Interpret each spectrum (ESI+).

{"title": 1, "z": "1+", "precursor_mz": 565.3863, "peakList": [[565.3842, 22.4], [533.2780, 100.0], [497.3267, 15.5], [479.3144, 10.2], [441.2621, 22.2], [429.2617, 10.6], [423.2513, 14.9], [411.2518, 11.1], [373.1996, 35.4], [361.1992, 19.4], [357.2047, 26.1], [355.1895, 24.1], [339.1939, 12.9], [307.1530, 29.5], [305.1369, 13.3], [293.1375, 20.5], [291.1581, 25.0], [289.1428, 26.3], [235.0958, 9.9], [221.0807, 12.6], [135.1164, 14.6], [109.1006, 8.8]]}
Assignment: Likely formula C36H52O5 ([M+H]+, ion C36H53O5+). Likely class: Prenol lipids. (p = 0.77). RT = 12.4 min.
Ranked candidates for C36H52O5 [M+H]+: CCC(C)C(=O)C12C(=O)C3=C(OC(C)(C)C4OC34)C(CC=C(C)C)(CC(CC=C(C)C)C1(C)CCC=C(C)C)C2=O (in silico): 10%; CCC(C)C(=O)C12C(=O)C3(CC=C(C)CCC=C(C)C)CC(C(C4OC4(C)C)C(CC=C(C)C)(C3=O)C1=O)C2(C)C: 4%; something else: 86%
Assigned peaks: 109.1006: C8H13+; 135.1164: C10H15+; 221.0807: C12H13O4+; 235.0958: C13H15O4+; 289.1428: C17H21O4+; 291.1581: C17H23O4+; 293.1375: C16H21O5+; 305.1369: C17H21O5+; 307.1530: C17H23O5+; 339.1939: C22H27O3+; 355.1895: C22H27O4+; 357.2047: C22H29O4+; 361.1992: C21H29O5+; 373.1996: C22H29O5+; 411.2518: C26H35O4+; 423.2513: C27H35O4+; 429.2617: C26H37O5+; 441.2621: C27H37O5+; 479.3144: C31H43O4+ (C5H10O lost); 497.3267: C31H45O5+ (C5H8 lost); 565.3842: C36H53O5+ (precursor)

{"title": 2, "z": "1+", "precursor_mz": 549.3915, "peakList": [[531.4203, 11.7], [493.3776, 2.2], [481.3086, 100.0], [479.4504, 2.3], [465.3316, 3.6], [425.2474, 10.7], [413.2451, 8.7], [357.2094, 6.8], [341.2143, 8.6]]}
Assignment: Best ion formula, uncertain: C36H53O4+. This scan alone may not settle the call. Much of the strong signal is not assigned to this ion. RT = 12.4 min

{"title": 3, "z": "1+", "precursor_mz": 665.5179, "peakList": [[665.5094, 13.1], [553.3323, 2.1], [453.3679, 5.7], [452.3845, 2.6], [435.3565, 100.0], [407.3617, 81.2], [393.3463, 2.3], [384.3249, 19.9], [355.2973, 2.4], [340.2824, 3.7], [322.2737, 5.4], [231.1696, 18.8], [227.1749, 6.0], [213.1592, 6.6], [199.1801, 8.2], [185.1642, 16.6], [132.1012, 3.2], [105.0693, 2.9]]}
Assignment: Likely formula C37H68N4O6 ([M+H]+, ion C37H69N4O6+). (p = 0.86). RT = 12.4 min.
Assigned peaks: 185.1642: C10H21N2O+; 199.1801: C11H23N2O+; 213.1592: C11H21N2O2+; 227.1749: C12H23N2O2+; 231.1696: C11H23N2O3+; 322.2737: C20H36NO2+; 384.3249: C26H42NO+; 407.3617: C25H47N2O2+; 435.3565: C26H47N2O3+; 453.3679: C26H49N2O4+

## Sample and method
Source given for the study: soil microbial community
Mass spectrometer: LTQ Orbitrap Velos Pro
Material: arid grassland soil
Time: 10 min after wet-up
Method: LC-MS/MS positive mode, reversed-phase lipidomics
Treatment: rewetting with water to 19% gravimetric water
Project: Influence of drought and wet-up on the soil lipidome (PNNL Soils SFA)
Tags: soil lipidomics, drought, wet-up
